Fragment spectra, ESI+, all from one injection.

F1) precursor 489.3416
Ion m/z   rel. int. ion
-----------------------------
55.0550   17        C4H7+
57.0707   12        C4H9+
67.0549   24        C5H7+
69.0706   67        C5H9+
71.0499   8         C4H7O+
71.0863   8         C5H11+
79.0548   14        C6H7+
81.0705   100       C6H9+
83.0861   19        C6H11+
85.0290   23        C4H5O2+
85.0654   9         C5H9O+
91.0547   9         C7H7+
93.0703   36        C7H9+
95.0859   70        C7H11+
97.0652   9         C6H9O+
97.1015   8         C7H13+
105.0701  15        C8H9+
107.0858  32        C8H11+
109.1014  41        C8H13+
111.0807  10        C7H11O+
111.1171  17        C8H15+
119.0856  11        C9H11+
121.1013  24        C9H13+
123.1169  41        C9H15+
135.1168  19        C10H15+
137.0596  27        C8H9O2+
137.1323  23        C10H17+
139.1116  14        C9H15O+
147.1168  9         C11H15+
149.1323  21        C11H17+
153.1273  15        C10H17O+
163.1482  9         C12H19+
165.0910  10        C10H13O2+
167.0702  34        C9H11O3+
279.2679  8         C19H35O+
291.2678  22        C20H35O+
-> Likely formula C26H48O8 ([M+H]+, ion C26H49O8+). Energy setting: 27.5.

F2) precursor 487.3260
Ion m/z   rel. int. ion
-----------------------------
55.0550   17        C4H7+
67.0549   32        C5H7+
69.0342   12        C4H5O+
69.0706   45        C5H9+
79.0548   25        C6H7+
81.0704   87        C6H9+
83.0861   18        C6H11+
85.0288   24        C4H5O2+
91.0546   24        C7H7+
93.0703   52        C7H9+
95.0859   100       C7H11+
97.1019   12        C7H13+
105.0702  37        C8H9+
107.0858  50        C8H11+
109.1014  58        C8H13+
119.0856  33        C9H11+
121.1013  38        C9H13+
123.1169  31        C9H15+
131.0853  16        C10H11+
133.1012  34        C10H13+
135.1168  26        C10H15+
137.0959  16        C9H13O+
137.1321  11        C10H17+
139.1118  13        C9H15O+
145.1008  18        C11H13+
147.1166  24        C11H15+
149.1327  21        C11H17+
159.1167  16        C12H15+
161.1322  20        C12H17+
163.1479  16        C12H19+
165.1272  11        C11H17O+
189.1634  15        C14H21+
215.1795  14        C16H23+
271.2418  20
289.2525  24        C20H33O+
307.2625  14        C20H35O2+
-> Best ion formula, uncertain: C26H47O8+. Energy setting: 27.5.

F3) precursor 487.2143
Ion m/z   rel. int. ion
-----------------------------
67.0549   1         C5H7+
69.0341   1         C4H5O+
69.0706   1         C5H9+
70.0658   1
71.0498   1         C4H7O+
79.0547   1         C6H7+
81.0341   1         C5H5O+
81.0706   2         C6H9+
83.0498   1         C5H7O+
85.0288   1         C4H5O2+
86.0970   1
91.0548   1         C7H7+
93.0705   1         C7H9+
95.0495   1         C6H7O+
95.0859   1         C7H11+
97.0289   1         C5H5O2+
97.0650   1
105.0702  1         C8H9+
107.0860  1         C8H11+
109.0287  1
109.0647  1
109.1014  1         C8H13+
119.0857  1         C9H11+
121.1014  1         C9H13+
127.0386  1         C6H7O3+
131.0491  1         C9H7O+
133.1010  1         C10H13+
137.0596  1         C8H9O2+
145.0857  1         C7H13O3+
153.0179  1         C7H5O4+
203.0527  1         C6H12NaO6+
275.0740  1         C9H16NaO8+
325.2006  1         C18H29O5+
335.0943  14        C11H20NaO10+
355.1721  5         C16H28NaO7+
487.2144  100       precursor
-> Likely formula C21H36O11 ([M+Na]+, ion C21H36NaO11+). Energy setting: 27.5.

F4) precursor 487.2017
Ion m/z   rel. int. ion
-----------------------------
57.0342   43        C3H5O+
69.0342   5         C4H5O+
81.0340   4         C5H5O+
83.0497   2
85.0287   4         C4H5O2+
95.0495   4
97.0287   3
99.0443   10        C5H7O2+
109.0285  3
113.0598  5         C6H9O2+
117.0547  16        C5H9O3+
127.0389  6         C6H7O3+
131.0701  100       C6H11O3+
141.0542  2
149.0807  2
153.0180  4         C7H5O4+
159.0648  5         C7H11O4+
173.0805  4
177.0754  12        C7H13O5+
303.1064  4
321.1172  3
433.1686  2
-> Best ion formula, uncertain: C19H35O14+. Energy setting: 27.5.
Possible structures for C19H34O14 [M+H]+ (probability): COC1OC(CO)C(O)C(OC2OC(C)C(O)CC2O)C1OC1OC(CO)C(O)C(O)C1O (14%) | COC1OC(CO)C(OC2CC(O)C(OC3OC(CO)CC(O)C3O)C(CO)O2)C(O)C1O (8%) | COC1OC(CO)C(OC2CCC(OC3OC(CO)C(O)C(O)C3O)C(CO)O2)C(O)C1O (7%) | none of these (71%)

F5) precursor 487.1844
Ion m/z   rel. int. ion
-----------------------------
69.0343   4
71.0498   7         C4H7O+
81.0338   2
81.0703   2
84.0449   5         C4H6NO+
85.0291   3
85.0651   2
87.0445   17        C4H7O2+
93.0577   2
95.0493   2
97.0285   2
99.0443   2
126.0372  15        C6H8NS+
127.0754  4
130.0499  4
131.0701  5         C6H11O3+
132.0811  3
137.0596  7         C8H9O2+
145.0857  9         C7H13O3+
146.0891  5
147.0436  4
153.0180  4
166.0684  9         C9H12NS+
177.0328  4
179.0708  2
180.1020  6         C10H14NO2+
194.0633  14        C10H12NOS+
212.0737  100       C10H14NO2S+
231.0432  5         C8H11N2O4S+
238.0894  3
255.1160  7         C12H19N2O2S+
265.1004  2
266.0842  9
283.1100  4
358.1423  18        C15H24N3O5S+
487.1835  6         precursor
-> Likely formula C20H30N4O8S ([M+H]+, ion C20H31N4O8S+). Energy setting: 27.5.

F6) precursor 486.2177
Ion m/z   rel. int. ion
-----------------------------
57.0341   2
67.0549   4         C5H7+
69.0342   5         C4H5O+
71.0498   43        C4H7O+
73.0290   3
81.0339   4         C5H5O+
85.0291   4         C4H5O2+
85.0654   9         C5H9O+
95.0496   9         C6H7O+
97.0289   4         C5H5O2+
99.0444   22        C5H7O2+
109.0288  5         C6H5O2+
113.0599  7         C6H9O2+
117.0549  9         C5H9O3+
127.0391  6         C6H7O3+
127.0754  22        C7H11O2+
131.0703  12        C6H11O3+
141.0545  7         C7H9O3+
145.0495  3
145.0858  100       C7H13O3+
146.0894  2
153.0184  2
155.0702  18        C8H11O3+
173.0812  6         C8H13O4+
191.0919  15        C8H15O5+
212.0737  4
317.1222  5
335.1335  8         C14H23O9+
-> Likely formula C19H32O13 ([M+NH4]+, ion C19H36NO13+). Energy setting: 27.5.

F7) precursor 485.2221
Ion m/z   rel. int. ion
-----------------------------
67.0548   3
69.0341   2
69.0706   6         C5H9+
71.0498   37        C4H7O+
79.0548   15        C6H7+
85.0288   3
85.0653   5         C5H9O+
95.0495   3
97.0290   2
97.0652   8         C6H9O+
109.0287  3
113.0599  6         C6H9O2+
115.0755  8         C6H11O2+
127.0391  5         C6H7O3+
127.0753  16        C7H11O2+
131.0703  12        C6H11O3+
133.0859  11        C6H13O3+
145.0858  100       C7H13O3+
151.0964  19        C6H15O4+
173.0812  4
191.0912  16        C8H15O5+
317.1219  4
335.1334  7         C14H23O9+
-> Best ion formula, uncertain: C20H37O13+. Energy setting: 27.5.

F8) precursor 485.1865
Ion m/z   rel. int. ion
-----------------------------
57.0343   42        C3H5O+
69.0342   4
81.0341   4         C5H5O+
85.0290   5         C4H5O2+
97.0288   5         C5H5O2+
99.0444   8         C5H7O2+
109.0285  4
117.0548  16        C5H9O3+
127.0392  6         C6H7O3+
131.0702  100       C6H11O3+
153.0181  20        C7H5O4+
159.0653  5         C7H11O4+
171.0289  2
177.0757  12        C7H13O5+
303.1066  3
321.1191  3
-> Best ion formula, uncertain: C19H33O14+. Energy setting: 27.5.

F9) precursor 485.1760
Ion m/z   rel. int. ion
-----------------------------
53.0393   4
57.0343   3
69.0342   9         C4H5O+
71.0498   7         C4H7O+
81.0341   23        C5H5O+
83.0497   5         C5H7O+
85.0290   3
99.0444   10        C5H7O2+
103.0390  2
109.0286  9         C6H5O2+
117.0549  3
127.0391  4         C6H7O3+
131.0703  2
145.0856  4
153.0181  9         C7H5O4+
153.1271  2
161.0706  6         C9H9N2O+
163.0865  7         C9H11N2O+
189.0657  5         C10H9N2O2+
191.0810  11        C10H11N2O2+
207.0763  100       C10H11N2O3+
287.1024  2
305.1118  7
323.1233  34        C15H19N2O6+
341.1341  40        C15H21N2O7+
347.1231  8         C17H19N2O6+
365.1340  8         C17H21N2O7+
387.1547  3
405.1654  6         C20H25N2O7+ (loss of CH4O4)
413.1340  5         C21H21N2O7+ (loss of H8O4)
423.1758  2
431.1443  13        C21H23N2O8+ (loss of 3 H2O)
449.1546  17        C21H25N2O9+ (loss of 2 H2O)
467.1656  15        C21H27N2O10+ (loss of H2O)
-> Likely formula C21H28N2O11 ([M+H]+, ion C21H29N2O11+). Energy setting: 27.5.

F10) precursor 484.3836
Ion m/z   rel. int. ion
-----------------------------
55.0550   3
57.0707   29        C4H9+
67.0550   3
69.0706   4
71.0862   26        C5H11+
73.0654   8         C4H9O+
81.0704   4
83.0860   4         C6H11+
85.1017   28        C6H13+
87.0446   4
89.0602   100       C4H9O2+
93.0703   2
95.0859   3
99.1172   4         C7H15+
105.0702  3
107.0707  4
107.0859  3
109.1014  3
117.0911  4         C6H13O2+
119.0857  2
121.1013  3
130.0862  5
133.0858  52        C6H13O3+
141.1634  5         C10H21+
145.1013  3
177.1120  19        C8H17O4+
185.1902  7         C12H25O+
221.1380  5         C10H21O5+
226.2166  3
229.2162  13        C14H29O2+
239.1492  3
273.2422  11
283.1755  3
327.2010  12        C14H31O8+
467.3584  29        C24H51O8+ (loss of NH3)
484.3834  2         precursor
-> Tentatively CCCCCCCCCCOCCOCCOCCOCCOCCOCCOCCO or a related isomer (C24H50O8, [M+NH4]+). Energy setting: 27.5.
Possible structures for C24H50O8 [M+NH4]+ (probability): CCCCCCCCCCOCCOCCOCCOCCOCCOCCOCCO (66%) | none of these (34%)

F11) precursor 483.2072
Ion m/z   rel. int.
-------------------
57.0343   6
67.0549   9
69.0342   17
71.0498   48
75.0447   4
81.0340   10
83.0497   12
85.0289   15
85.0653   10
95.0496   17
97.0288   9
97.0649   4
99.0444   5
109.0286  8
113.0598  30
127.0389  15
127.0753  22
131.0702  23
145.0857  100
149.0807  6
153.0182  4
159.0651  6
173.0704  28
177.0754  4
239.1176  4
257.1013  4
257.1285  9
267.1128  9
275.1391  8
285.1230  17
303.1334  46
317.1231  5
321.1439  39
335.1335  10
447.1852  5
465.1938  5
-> By mass alone: 159.0651 C7H11O4+, 145.0857 C7H13O3+, 131.0702 C6H11O3+, 127.0753 C7H11O2+, 127.0389 C6H7O3+, 113.0598 C6H9O2+, 109.0286 C6H5O2+, 97.0288 C5H5O2+, 95.0496 C6H7O+, 85.0653 C5H9O+, 85.0289 C4H5O2+, 83.0497 C5H7O+, 81.0340 C5H5O+. Energy setting: 27.5.

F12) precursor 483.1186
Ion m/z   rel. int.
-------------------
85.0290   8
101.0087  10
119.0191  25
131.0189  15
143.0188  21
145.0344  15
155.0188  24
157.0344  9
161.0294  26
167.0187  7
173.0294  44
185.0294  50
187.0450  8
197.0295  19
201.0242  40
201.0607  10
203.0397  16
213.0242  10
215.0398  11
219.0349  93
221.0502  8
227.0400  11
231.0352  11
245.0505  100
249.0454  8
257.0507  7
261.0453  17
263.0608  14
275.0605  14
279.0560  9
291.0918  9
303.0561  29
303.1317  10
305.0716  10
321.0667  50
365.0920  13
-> Losses from the precursor: C6H10O5 to 321.0667, C6H12O6 to 303.0561. By mass alone: 85.0290 C4H5O2+. Energy setting: 27.5.

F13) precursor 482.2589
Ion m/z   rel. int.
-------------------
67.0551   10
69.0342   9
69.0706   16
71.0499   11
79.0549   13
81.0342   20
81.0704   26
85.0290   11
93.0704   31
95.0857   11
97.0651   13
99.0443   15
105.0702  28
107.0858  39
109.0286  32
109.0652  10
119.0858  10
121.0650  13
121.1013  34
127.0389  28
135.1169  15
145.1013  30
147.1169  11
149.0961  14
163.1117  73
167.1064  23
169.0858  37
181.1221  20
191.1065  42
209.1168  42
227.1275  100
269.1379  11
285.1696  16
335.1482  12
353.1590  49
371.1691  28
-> Candidate ion formulas, none certain: C21H40NO11+ 0.87. Top candidate: [M+NH4]+ of C21H36O11. Under C21H40NO11+: assigned ions: 371.1691 C18H27O8+, 353.1590 C18H25O7+, 335.1482 C18H23O6+, 285.1696 C15H25O5+, 227.1275 C12H19O4+, 209.1168 C12H17O3+, 191.1065 C12H15O2+, 181.1221 C11H17O2+, 169.0858 C9H13O3+, 167.1064 C10H15O2+, 163.1117 C11H15O+, 149.0961 C10H13O+, 147.1169 C11H15+, 145.1013 C11H13+, 135.1169 C10H15+, 127.0389 C6H7O3+, 121.1013 C9H13+, 121.0650 C8H9O+, 119.0858 C9H11+, 109.0652 C7H9O+, 109.0286 C6H5O2+, 107.0858 C8H11+, 105.0702 C8H9+, 99.0443 C5H7O2+, 97.0651 C6H9O+, 95.0857 C7H11+, 93.0704 C7H9+, 85.0290 C4H5O2+, 81.0704 C6H9+, 81.0342 C5H5O+, 79.0549 C6H7+, 71.0499 C4H7O+, 69.0706 C5H9+, 69.0342 C4H5O+, 67.0551 C5H7+. Energy setting: 27.5.

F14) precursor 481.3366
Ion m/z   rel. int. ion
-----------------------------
55.0550   23        C4H7+
57.0707   14        C4H9+
67.0549   29        C5H7+
69.0706   50        C5H9+
79.0548   13        C6H7+
81.0704   100       C6H9+
83.0860   23        C6H11+
85.0289   12        C4H5O2+
85.0653   43        C5H9O+
91.0547   9         C7H7+
93.0704   26        C7H9+
95.0860   76        C7H11+
97.1016   15        C7H13+
99.0808   23        C6H11O+
105.0703  13        C8H9+
107.0859  26        C8H11+
109.1014  65        C8H13+
111.1169  17        C8H15+
113.0965  33        C7H13O+
119.0857  11        C9H11+
121.1013  27        C9H13+
123.1169  31        C9H15+
135.1167  27        C10H15+
137.0597  26        C8H9O2+
137.1322  20        C10H17+
147.1167  16        C11H15+
149.1322  12        C11H17+
165.1273  10        C11H17O+
191.1793  30        C14H23+
209.1898  35        C14H25O+
227.2005  39        C14H27O2+
247.2413  19        C18H31+
265.2522  49
267.1590  19
283.2625  42        C18H35O2+
285.1696  37
-> Likely formula C24H48O9 ([M+H]+, ion C24H49O9+). Energy setting: 27.5.

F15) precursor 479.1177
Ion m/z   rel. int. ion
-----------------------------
67.0550   25        C5H7+
79.0548   37        C6H7+
81.0704   41        C6H9+
91.0547   30        C7H7+
93.0703   29        C7H9+
95.0859   19        C7H11+
105.0701  40        C8H9+
133.0648  25        C9H9O+
153.0179  19        C7H5O4+
161.0594  35        C10H9O2+
181.0130  32        C8H5O5+
193.0130  19        C9H5O5+
195.0801  18        C14H11O+
209.0079  23        C9H5O6+
221.0592  19        C15H9O2+
239.0689  23
251.0703  21        C16H11O3+
257.0441  32        C14H9O5+
267.0648  46        C16H11O4+
269.0805  25        C16H13O4+
279.0645  21        C17H11O4+
295.0594  82        C17H11O5+
297.0750  48
303.0492  32        C15H11O7+
307.0601  21
313.0702  39        C17H13O6+
323.0544  100
325.0700  45        C18H13O6+
341.0651  80        C18H13O7+
351.0495  98        C19H11O7+
355.0809  26        C19H15O7+
369.0601  77        C19H13O8+
383.0757  36        C20H15O8+ (loss of C2H8O4)
387.0698  20
397.0540  21
401.0862  33        C20H17O9+ (loss of C2H6O3)
-> Best ion formula, uncertain: C22H23O12+. Energy setting: 27.5.

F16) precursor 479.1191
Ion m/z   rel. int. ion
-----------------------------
67.0549   18        C5H7+
79.0549   28        C6H7+
81.0705   29        C6H9+
91.0546   26        C7H7+
93.0703   27        C7H9+
105.0702  44        C8H9+
133.0648  24        C9H9O+
151.0754  19        C9H11O2+
161.0595  32        C10H9O2+
181.0127  29        C8H5O5+
193.0133  19        C9H5O5+
195.0799  18        C14H11O+
221.0603  18        C15H9O2+
223.0746  20        C15H11O2+
235.0231  19        C11H7O6+
239.0695  22        C15H11O3+
251.0703  28        C16H11O3+
257.0443  29        C14H9O5+
267.0645  41        C16H11O4+
269.0804  24        C16H13O4+
279.0644  26
295.0598  70        C17H11O5+
297.0753  48        C17H13O5+
303.0499  18        C15H11O7+
307.0593  22
313.0704  32        C17H13O6+
323.0546  100
325.0699  38        C18H13O6+
341.0651  68        C18H13O7+
351.0494  85        C19H11O7+
355.0801  24
369.0599  74        C19H13O8+
383.0752  36
387.0708  17        C19H15O9+ (loss of C3H8O3)
397.0537  20
401.0869  29        C20H17O9+ (loss of C2H6O3)
-> Best ion formula, uncertain: C22H23O12+. Energy setting: 27.5.

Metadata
Species named by the depositors: Quercus aliena var. acutiserrata
Acquired on: Q Exactive
Title: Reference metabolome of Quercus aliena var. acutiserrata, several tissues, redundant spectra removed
